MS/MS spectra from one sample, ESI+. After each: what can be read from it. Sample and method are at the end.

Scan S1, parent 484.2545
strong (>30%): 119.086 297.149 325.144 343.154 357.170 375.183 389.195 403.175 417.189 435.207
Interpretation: Composition C24H38NO9+; not identified further. Estimated probability 1.00. Retention time: 9.5 min.
Peak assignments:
403.175: C22H27O7+ loss of C2H11NO2
389.195: C22H29O6+ loss of C2H9NO3
357.170: C21H25O5+ loss of C3H13NO4
119.086: C9H11+

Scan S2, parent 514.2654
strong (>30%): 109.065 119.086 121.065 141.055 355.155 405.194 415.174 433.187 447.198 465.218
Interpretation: C25H40NO10+; most likely C25H36O10 as [M+NH4]+. No structure assigned. Estimated probability 0.85. Retention time: 9.5 min.
Peak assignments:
433.187: C23H29O8+ loss of C2H11NO2
141.055: C7H9O3+
121.065: C8H9O+
119.086: C9H11+
109.065: C7H9O+

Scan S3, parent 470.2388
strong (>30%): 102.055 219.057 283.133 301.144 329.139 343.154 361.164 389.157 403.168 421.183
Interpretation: Composition C23H36NO9+; not identified further. Estimated probability 0.99. Retention time: 9.5 min.
Peak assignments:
361.164: C20H25O6+ loss of C3H11NO3
343.154: C20H23O5+ loss of C3H13NO4

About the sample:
Source given for the study: environmental samples
Instrument: Q Exactive
Setting: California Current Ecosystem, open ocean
Extract: solid-phase extraction, PPL cartridge
Material: seawater dissolved organic matter
Dataset: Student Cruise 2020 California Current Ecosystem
